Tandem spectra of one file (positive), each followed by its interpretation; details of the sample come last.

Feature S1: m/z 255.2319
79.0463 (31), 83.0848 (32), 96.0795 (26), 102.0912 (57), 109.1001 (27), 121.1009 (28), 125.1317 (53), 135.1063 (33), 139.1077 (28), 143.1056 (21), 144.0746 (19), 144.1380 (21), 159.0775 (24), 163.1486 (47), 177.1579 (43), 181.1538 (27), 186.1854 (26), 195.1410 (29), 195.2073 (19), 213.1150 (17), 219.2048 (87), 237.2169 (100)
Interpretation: Likely formula C16H30O2 ([M+H]+, ion C16H31O2+). Much of the strong signal is not assigned to this ion. tR 431 s.

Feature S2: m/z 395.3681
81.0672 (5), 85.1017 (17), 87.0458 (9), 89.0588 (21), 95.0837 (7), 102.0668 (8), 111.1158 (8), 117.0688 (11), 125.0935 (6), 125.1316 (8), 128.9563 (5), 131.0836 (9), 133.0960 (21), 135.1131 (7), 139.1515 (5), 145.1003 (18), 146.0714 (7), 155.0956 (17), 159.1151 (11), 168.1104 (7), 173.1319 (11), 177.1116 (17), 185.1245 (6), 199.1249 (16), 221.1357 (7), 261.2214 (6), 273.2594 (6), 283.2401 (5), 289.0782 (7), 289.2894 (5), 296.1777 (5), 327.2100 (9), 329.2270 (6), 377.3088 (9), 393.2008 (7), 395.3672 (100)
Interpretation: Ion formula probably C29H47+. This scan alone may not settle the call. tR 432 s.

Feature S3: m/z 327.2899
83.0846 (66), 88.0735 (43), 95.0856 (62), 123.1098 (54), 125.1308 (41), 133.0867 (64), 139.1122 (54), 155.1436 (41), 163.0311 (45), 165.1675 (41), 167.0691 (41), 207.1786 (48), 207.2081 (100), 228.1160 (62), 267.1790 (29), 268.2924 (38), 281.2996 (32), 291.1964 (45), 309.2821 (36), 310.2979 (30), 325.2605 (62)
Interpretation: Ion formula probably C20H39O3+. This scan alone may not settle the call. tR 435 s.

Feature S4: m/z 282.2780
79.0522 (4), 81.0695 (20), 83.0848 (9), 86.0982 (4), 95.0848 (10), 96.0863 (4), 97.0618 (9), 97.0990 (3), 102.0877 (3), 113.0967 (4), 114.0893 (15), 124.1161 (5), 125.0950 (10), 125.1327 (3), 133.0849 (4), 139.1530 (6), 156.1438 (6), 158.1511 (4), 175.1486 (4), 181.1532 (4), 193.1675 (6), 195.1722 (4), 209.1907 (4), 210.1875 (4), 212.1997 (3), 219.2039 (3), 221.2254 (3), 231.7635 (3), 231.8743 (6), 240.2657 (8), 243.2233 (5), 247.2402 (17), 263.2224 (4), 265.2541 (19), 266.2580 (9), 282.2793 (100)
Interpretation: Composition C18H36NO+; not identified further. tR 437 s.

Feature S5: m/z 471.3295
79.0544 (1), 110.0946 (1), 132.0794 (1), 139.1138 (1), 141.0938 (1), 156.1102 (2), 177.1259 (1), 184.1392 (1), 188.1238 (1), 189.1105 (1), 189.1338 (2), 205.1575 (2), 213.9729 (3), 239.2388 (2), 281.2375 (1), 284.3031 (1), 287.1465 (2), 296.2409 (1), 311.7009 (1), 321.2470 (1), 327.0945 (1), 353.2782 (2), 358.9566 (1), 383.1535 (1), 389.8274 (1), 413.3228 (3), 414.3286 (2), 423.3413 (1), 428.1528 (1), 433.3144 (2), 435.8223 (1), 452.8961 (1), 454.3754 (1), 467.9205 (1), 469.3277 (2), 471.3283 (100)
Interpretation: Ion formula probably C24H48NaO7+. This ion alone may not settle the call. tR 437 s.

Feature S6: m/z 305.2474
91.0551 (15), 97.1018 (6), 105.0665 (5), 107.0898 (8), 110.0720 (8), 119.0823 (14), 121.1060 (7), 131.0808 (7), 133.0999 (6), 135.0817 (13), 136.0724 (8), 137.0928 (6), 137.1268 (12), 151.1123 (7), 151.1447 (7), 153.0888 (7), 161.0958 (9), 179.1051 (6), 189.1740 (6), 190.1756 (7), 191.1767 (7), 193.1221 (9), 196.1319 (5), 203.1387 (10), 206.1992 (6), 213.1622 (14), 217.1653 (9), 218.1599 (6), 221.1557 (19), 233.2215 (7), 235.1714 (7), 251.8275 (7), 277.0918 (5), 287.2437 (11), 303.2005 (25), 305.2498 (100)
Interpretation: Unassigned. tR 438 s.

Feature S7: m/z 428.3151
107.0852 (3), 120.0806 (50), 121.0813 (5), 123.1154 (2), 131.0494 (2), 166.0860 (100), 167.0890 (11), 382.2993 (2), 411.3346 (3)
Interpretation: A weak lead: FA 18:2 amide of phenylalanine, C27H41NO3, [M+H]+. tR 439 s.
Peak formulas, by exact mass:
  120.0806 = C8H10N+
  166.0860 = C9H12NO2+

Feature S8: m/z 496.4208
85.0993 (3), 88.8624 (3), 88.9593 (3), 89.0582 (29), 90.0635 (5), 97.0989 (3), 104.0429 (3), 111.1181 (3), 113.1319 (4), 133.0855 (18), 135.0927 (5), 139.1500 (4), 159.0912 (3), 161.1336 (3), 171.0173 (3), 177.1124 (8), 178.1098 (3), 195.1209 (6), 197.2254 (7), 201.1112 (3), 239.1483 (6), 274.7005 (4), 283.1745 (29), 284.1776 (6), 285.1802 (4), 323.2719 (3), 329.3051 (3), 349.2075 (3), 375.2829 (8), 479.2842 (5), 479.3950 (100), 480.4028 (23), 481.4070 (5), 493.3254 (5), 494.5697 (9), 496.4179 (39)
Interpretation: [M+NH4]+ of C26H54O7; a weak lead is 3,6,9,12,15,18-Hexaoxadotriacontan-1-ol, CCCCCCCCCCCCCCOCCOCCOCCOCCOCCOCCO or something close to it. Likely class: Organooxygen compounds. tR 439 s.
Peak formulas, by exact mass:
  195.1209 = C8H19O5+
  197.2254 = C14H29+
  239.1483 = C10H23O6+
  283.1745 = C12H27O7+
  479.3950 = C26H55O7+ (NH3 lost)
  496.4179 = C26H58NO7+ (precursor)
Chance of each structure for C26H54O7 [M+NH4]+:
  3,6,9,12,15,18-Hexaoxadotriacontan-1-ol, CCCCCCCCCCCCCCOCCOCCOCCOCCOCCOCCO (0.63)
  none of these (0.37)

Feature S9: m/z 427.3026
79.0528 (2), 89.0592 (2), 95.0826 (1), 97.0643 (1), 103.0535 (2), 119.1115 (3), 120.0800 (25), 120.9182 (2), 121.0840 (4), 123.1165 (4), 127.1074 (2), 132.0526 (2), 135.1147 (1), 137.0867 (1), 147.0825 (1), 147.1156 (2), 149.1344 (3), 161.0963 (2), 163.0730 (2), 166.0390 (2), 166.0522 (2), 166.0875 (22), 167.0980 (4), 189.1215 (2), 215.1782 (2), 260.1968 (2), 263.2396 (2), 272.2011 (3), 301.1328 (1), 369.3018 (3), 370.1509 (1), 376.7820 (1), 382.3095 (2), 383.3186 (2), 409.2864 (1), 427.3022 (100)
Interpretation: Low-mass fragments fit 147.1156 C11H15+, 123.1165 C9H15+, 120.0800 C8H10N+, 103.0535 C8H7+, 89.0592 C4H9O2+. Commonly read as 120.0800 (phenylalanine immonium), though other structures fit. tR 440 s.

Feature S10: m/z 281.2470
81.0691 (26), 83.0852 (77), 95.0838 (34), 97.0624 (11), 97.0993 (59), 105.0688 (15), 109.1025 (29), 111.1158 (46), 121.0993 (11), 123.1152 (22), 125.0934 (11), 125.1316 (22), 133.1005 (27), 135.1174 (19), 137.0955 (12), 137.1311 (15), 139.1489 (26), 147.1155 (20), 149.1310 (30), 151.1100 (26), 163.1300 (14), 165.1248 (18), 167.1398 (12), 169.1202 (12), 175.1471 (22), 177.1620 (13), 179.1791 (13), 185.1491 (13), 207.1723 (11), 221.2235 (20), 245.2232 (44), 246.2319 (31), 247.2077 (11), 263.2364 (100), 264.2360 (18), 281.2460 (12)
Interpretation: Composition C18H33O2+; not identified further. This scan alone may not settle the call. tR 441 s.
Peak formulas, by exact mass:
  81.0691 = C6H9+
  83.0852 = C6H11+
  105.0688 = C8H9+
  111.1158 = C8H15+
  125.1316 = C9H17+
  137.0955 = C9H13O+
  137.1311 = C10H17+
  147.1155 = C11H15+
  149.1310 = C11H17+
  177.1620 = C13H21+
  179.1791 = C13H23+
  207.1723 = C14H23O+ (C4H10O lost)
  246.2319 = C18H30+•
  263.2364 = C18H31O+ (H2O lost)
  281.2460 = C18H33O2+ (precursor)

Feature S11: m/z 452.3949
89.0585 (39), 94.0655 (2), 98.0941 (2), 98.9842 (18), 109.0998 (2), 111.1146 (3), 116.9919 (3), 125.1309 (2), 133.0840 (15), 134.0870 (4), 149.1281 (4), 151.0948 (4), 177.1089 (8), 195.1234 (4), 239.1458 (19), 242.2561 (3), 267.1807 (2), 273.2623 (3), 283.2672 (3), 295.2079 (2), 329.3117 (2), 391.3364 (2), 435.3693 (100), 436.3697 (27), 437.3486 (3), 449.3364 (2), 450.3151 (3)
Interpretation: Composition C24H54NO6+; not identified further. This scan alone may not settle the call. tR 443 s.

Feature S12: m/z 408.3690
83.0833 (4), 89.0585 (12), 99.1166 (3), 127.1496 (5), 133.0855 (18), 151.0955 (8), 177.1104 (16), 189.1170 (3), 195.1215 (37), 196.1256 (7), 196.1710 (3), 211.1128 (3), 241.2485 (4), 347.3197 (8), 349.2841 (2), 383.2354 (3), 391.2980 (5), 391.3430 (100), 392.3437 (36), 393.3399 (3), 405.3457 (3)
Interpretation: Ion formula probably C22H50NO5+. This scan alone may not settle the call. tR 444 s.

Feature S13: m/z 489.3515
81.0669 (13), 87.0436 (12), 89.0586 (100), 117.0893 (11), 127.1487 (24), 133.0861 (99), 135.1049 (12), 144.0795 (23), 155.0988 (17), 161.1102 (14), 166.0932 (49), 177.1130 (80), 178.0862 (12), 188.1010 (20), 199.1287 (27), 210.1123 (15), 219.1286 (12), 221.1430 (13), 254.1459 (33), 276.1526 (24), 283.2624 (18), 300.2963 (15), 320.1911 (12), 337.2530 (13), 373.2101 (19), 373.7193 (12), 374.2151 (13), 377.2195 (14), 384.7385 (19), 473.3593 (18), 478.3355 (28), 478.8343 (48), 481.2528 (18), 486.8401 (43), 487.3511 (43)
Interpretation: Low-mass fragments fit 144.0795 C10H10N+, 89.0586 C4H9O2+, 87.0436 C4H7O2+. Commonly read as 89.0586 (polyethylene glycol unit), though other structures fit. tR 445 s.

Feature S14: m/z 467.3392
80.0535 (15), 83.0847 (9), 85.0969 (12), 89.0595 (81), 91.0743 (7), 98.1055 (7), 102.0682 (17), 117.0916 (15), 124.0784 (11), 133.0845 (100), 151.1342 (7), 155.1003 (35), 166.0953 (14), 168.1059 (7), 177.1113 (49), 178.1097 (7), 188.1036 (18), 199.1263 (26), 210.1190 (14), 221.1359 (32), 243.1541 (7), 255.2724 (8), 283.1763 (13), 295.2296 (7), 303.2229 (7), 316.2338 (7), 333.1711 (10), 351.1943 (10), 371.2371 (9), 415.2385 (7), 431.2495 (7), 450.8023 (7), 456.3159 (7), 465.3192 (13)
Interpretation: Ion formula probably C27H47O6+. This scan alone may not settle the call. tR 446 s.
Peak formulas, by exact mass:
  83.0847 = C6H11+
  91.0743 = C4H11O2+

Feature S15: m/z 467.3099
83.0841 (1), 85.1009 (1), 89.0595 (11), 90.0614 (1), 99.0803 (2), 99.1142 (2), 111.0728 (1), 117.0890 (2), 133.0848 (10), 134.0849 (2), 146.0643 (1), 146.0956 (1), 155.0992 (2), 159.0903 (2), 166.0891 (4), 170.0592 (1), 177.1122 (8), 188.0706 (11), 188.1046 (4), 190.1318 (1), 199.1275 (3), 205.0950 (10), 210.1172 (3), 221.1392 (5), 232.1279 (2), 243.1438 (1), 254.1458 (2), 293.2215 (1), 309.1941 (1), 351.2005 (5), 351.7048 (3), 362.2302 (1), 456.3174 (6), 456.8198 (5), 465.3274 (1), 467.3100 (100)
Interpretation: Ion formula probably C23H48O7P+. This scan alone may not settle the call. tR 447 s.

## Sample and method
Organism or sample type: Homo sapiens
Acquired on: maXis
Study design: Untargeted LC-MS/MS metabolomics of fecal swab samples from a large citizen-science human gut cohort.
Clinical group: unhealthy (not otherwise specified)
Material: feces
Extract: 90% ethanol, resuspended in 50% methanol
Study: AmericanGut3K dataset
Tags: Fecal
Accession: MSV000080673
